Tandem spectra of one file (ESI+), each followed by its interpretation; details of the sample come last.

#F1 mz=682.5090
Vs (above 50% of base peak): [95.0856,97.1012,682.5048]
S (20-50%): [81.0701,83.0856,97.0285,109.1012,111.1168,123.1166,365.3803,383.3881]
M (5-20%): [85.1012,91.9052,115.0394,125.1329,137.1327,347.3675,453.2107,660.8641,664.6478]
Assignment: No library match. Tentative formulas, best first: C35H72NO11+ 0.17. Small ions: 137.1327 C10H17+, 125.1329 C9H17+, 123.1166 C9H15+, 115.0394 C5H7O3+, 111.1168 C8H15+, 109.1012 C8H13+, 97.1012 C7H13+, 97.0285 C5H5O2+, 95.0856 C7H11+, 85.1012 C6H13+, 83.0856 C6H11+, 81.0701 C6H9+. Retention 7.7 min.

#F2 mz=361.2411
Vs (above 50% of base peak): [143.0163 [C6H7O2S+]]
S (20-50%): [115.0212 [C5H7OS+]]
M (5-20%): [89.0057 [C3H5OS+],91.9035,175.0424 [C7H11O3S+]]
W (below 5%): [84.8801,294.2922]
Assignment: [M+H]+ of C19H36O4S; a weak lead is methyl 3-(3-dodecoxy-3-oxopropyl)sulfanylpropanoate, CCCCCCCCCCCCOC(=O)CCSCCC(=O)OC or something close to it. Confidence 0.51. Retention 7.9 min.
Chance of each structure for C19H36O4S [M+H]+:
- methyl 3-(3-dodecoxy-3-oxopropyl)sulfanylpropanoate, CCCCCCCCCCCCOC(=O)CCSCCC(=O)OC 51%
- 3-(3-oxo-3-tridecoxypropyl)sulfanylpropanoic acid, CCCCCCCCCCCCCOC(=O)CCSCCC(=O)O 4%
- none of these 45%

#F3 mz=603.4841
Vs (above 50% of base peak): [81.0701 [C6H9+],83.0857 [C6H11+],95.0856 [C7H11+],97.1013 [C7H13+],109.1013 [C8H13+],423.4203 [C28H55O2+]]
S (20-50%): [111.1170 [C8H15+],123.1169 [C9H15+],387.3988,405.4095 [C28H53O+]]
M (5-20%): [85.1013 [C6H13+],93.0704 [C7H9+],107.0856 [C8H11+],121.1013,125.1327 [C9H17+],135.1168 [C10H15+],137.1327 [C10H17+],139.1481 [C10H19+],149.1325 [C11H17+],151.1482 [C11H19+],163.1476 [C12H19+],165.1640 [C12H21+]]
Assignment: Ion C34H67O8+, likely [M+H]+ of C34H66O8; structure open. Confidence 0.90. Retention 7.4 min.

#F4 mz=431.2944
Vs (above 50% of base peak): [133.0649 [C9H9O+]]
S (20-50%): [90.9767,119.0857 [C9H11+],158.9645,203.1429 [C14H19O+],226.9515]
M (5-20%): [93.0700 [C7H9+],95.0856 [C7H11+],105.0701 [C8H9+],107.0857 [C8H11+],121.1013,131.0854 [C10H11+],133.1014 [C10H13+],143.0856 [C11H11+],145.1013 [C11H13+],147.0806 [C10H11O+],157.1013 [C12H13+],161.0964 [C11H13O+],169.1012 [C13H13+],171.1165 [C13H15+],173.1335 [C13H17+],183.1171 [C14H15+]]
Assignment: Ion C30H39O2+, likely [M+H]+ of C30H38O2; structure open. Confidence 0.79. Retention 7.9 min.
Chance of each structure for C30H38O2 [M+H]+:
- CC(C=O)=CC=CC(C)=CC=CC=C(C)C=CC=C(C)C=CC1=C(C)C(=O)CCC1(C)C (in silico) 14%
- none of these 86%

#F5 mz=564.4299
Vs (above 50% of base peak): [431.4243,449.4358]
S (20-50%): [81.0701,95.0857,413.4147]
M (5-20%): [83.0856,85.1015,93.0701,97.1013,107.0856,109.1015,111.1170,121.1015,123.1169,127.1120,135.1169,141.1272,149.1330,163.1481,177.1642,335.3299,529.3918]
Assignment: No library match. No formula scored well. Small ions: 163.1481 C12H19+, 149.1330 C11H17+, 135.1169 C10H15+, 127.1120 C8H15O+, 123.1169 C9H15+, 111.1170 C8H15+, 109.1015 C8H13+, 107.0856 C8H11+, 97.1013 C7H13+, 95.0857 C7H11+, 93.0701 C7H9+, 85.1015 C6H13+, 83.0856 C6H11+, 81.0701 C6H9+. Retention 7.5 min.

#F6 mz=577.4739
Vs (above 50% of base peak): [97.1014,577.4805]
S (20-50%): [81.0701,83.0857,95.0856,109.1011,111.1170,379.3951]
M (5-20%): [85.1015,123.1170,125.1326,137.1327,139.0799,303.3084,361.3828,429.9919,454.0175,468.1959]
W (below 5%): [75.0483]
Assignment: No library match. No formula scored well. Small ions: 137.1327 C10H17+, 125.1326 C9H17+, 123.1170 C9H15+, 111.1170 C8H15+, 109.1011 C8H13+, 97.1014 C7H13+, 95.0856 C7H11+, 85.1015 C6H13+, 83.0857 C6H11+, 81.0701 C6H9+. Retention 7.5 min.

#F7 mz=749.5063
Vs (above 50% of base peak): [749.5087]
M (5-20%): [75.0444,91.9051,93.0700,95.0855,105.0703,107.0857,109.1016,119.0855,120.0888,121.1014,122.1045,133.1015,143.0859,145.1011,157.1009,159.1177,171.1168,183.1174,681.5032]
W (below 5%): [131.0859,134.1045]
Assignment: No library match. Tentative formulas, best first: C40H69N4O9+ 0.08. Small ions: 171.1168 C13H15+, 159.1177 C12H15+, 157.1009 C12H13+, 145.1011 C11H13+, 143.0859 C11H11+, 133.1015 C10H13+, 131.0859 C10H11+, 119.0855 C9H11+, 109.1016 C8H13+, 107.0857 C8H11+, 105.0703 C8H9+, 95.0855 C7H11+, 93.0700 C7H9+, 75.0444 C3H7O2+. Retention 7.7 min.

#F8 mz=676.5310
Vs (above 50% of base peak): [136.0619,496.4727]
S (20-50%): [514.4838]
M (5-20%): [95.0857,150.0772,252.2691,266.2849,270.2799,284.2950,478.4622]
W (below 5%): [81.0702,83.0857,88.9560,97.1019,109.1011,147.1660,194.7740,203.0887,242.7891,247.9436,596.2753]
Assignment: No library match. No formula scored well. Small ions: 136.0619 C5H6N5+, 95.0857 C7H11+. Possible markers: 136.0619 (protonated adenine). Retention 7.9 min.

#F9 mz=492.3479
Vs (above 50% of base peak): [175.1119 [C12H15O+],269.1539 [C18H21O2+],325.2165 [C22H29O2+]]
S (20-50%): [213.0912 [C14H13O2+]]
M (5-20%): [163.1119 [C11H15O+]]
W (below 5%): [119.0494]
Assignment: Ion C32H46NO3+, likely [M+NH4]+ of C32H42O3; structure open. Confidence 0.86. Retention 7.6 min.
Chance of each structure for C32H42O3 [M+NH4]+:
- 1-[1,1-bis(4-butoxyphenyl)ethyl]-4-butoxybenzene, CCCCOc1ccc(C(C)(c2ccc(OCCCC)cc2)c2ccc(OCCCC)cc2)cc1 7%
- CC(C)(C)c1ccc(O)c(Cc2cc(C(C)(C)C)cc(Cc3cc(C(C)(C)C)ccc3O)c2O)c1 5%
- none of these 88%

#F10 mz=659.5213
Vs (above 50% of base peak): [144.0657 [C6H10NO3+]]
S (20-50%): [84.0446 [C4H6NO+],96.0444 [C5H6NO+],126.0551 [C6H8NO2+],164.9208,338.2695 [C20H36NO3+],350.2695 [C21H36NO3+]]
M (5-20%): [142.9385,226.2164 [C14H28NO+],232.9086,320.2592 [C20H34NO2+],322.2387 [C19H32NO3+],332.2589 [C21H34NO2+],380.2807,398.2897 [C22H40NO5+],641.5086 [C36H69N2O7+]]
W (below 5%): [83.0859,98.0602,99.0441 [C5H7O2+],109.0286,254.2481 [C16H32NO+],292.2281]
Assignment: Ion C36H71N2O8+, likely [M+H]+ of C36H70N2O8; structure open. Confidence 0.83. Retention 7.7 min.

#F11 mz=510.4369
Vs (above 50% of base peak): [89.0598,133.0860]
M (5-20%): [85.1013 [C6H13+],97.1013 [C7H13+],177.1123,283.1754 [C12H27O7+],299.2949,493.4104 [C27H57O7+]]
W (below 5%): [83.0856,111.1168,117.0912,195.1230,239.1498,343.3214]
Assignment: [M+NH4]+ of C27H56O7; a weak lead is CCCCCCCCCCCCCCCOCCOCCOCCOCCOCCOCCO or something close to it. Class: Organooxygen compounds. Confidence 0.50. Retention 7.4 min.
Chance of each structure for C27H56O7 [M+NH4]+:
- CCCCCCCCCCCCCCCOCCOCCOCCOCCOCCOCCO 50%
- none of these 50%

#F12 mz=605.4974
Vs (above 50% of base peak): [142.9387]
S (20-50%): [83.0857 [C6H11+],95.0856 [C7H11+],97.1013 [C7H13+],111.1170 [C8H15+]]
M (5-20%): [81.0701 [C6H9+],109.1014 [C8H13+],123.1168 [C9H15+],125.1325 [C9H17+],137.1325 [C10H17+],407.4245 [C28H55O+],523.2830]
W (below 5%): [85.0649,85.1015,139.1481,151.1477,389.4170,535.2964,539.2610]
Assignment: Ion C34H69O8+, likely [M+H]+ of C34H68O8; structure open. Confidence 0.86. Retention 7.7 min.
Chance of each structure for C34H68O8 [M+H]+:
- CC(O)CCCCCCCCCCCCCCCCCCCCCCCC(O)CCOC1OC(CO)C(O)C(O)C1O 44%
- none of these 56%

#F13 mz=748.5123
Vs (above 50% of base peak): [107.0856 [C8H11+],119.0856 [C9H11+],133.1012 [C10H13+],145.1013 [C11H13+],159.1172 [C12H15+]]
S (20-50%): [75.0444 [C3H7O2+],81.0700 [C6H9+],93.0699 [C7H9+],95.0855 [C7H11+],105.0700 [C8H9+],109.1012 [C8H13+],121.1011,131.0857 [C10H11+],135.1170 [C10H15+],147.1170 [C11H15+],157.1012 [C12H13+],169.1010 [C13H13+],171.1165 [C13H15+],173.1326 [C13H17+],175.1483 [C13H19+],197.1328 [C15H17+],209.1324 [C16H17+]]
Assignment: Tentative composition C46H70NO7+. Another ion of the same compound would help confirm this. Confidence 0.56. Retention 7.7 min.

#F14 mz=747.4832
Vs (above 50% of base peak): [75.0444 [C3H7O2+]]
S (20-50%): [107.0856 [C8H11+],119.0858 [C9H11+],121.1013,145.1012 [C11H13+],157.1017 [C12H13+],159.1173 [C12H15+],167.1067 [C10H15O2+]]
M (5-20%): [81.0701 [C6H9+],83.0493 [C5H7O+],85.0286 [C4H5O2+],93.0700 [C7H9+],95.0860 [C7H11+],105.0699 [C8H9+],133.1013 [C10H13+],143.0860 [C11H11+],149.0963 [C10H13O+],169.1011 [C13H13+],171.1171 [C13H15+],173.1326 [C13H17+],175.1489 [C13H19+],209.1329 [C16H17+]]
Assignment: Tentative composition C46H67O8+. Confidence 0.59. Retention 7.9 min.

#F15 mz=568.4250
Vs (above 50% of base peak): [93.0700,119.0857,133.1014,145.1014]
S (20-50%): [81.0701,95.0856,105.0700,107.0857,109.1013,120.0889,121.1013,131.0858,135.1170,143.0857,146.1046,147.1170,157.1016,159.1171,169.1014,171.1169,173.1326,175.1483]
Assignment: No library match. No formula scored well. Small ions: 173.1326 C13H17+, 171.1169 C13H15+, 169.1014 C13H13+, 159.1171 C12H15+, 157.1016 C12H13+, 147.1170 C11H15+, 145.1014 C11H13+, 143.0857 C11H11+, 135.1170 C10H15+, 133.1014 C10H13+, 131.0858 C10H11+, 119.0857 C9H11+, 109.1013 C8H13+, 107.0857 C8H11+, 105.0700 C8H9+, 95.0856 C7H11+, 93.0700 C7H9+, 81.0701 C6H9+. Retention 7.7 min.

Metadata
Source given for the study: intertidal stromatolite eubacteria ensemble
Acquired on: Q Exactive
Study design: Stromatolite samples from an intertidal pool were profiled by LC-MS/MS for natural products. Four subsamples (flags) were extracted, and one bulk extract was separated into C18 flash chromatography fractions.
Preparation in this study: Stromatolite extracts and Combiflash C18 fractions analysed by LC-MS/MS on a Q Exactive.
Setting: intertidal pool
Data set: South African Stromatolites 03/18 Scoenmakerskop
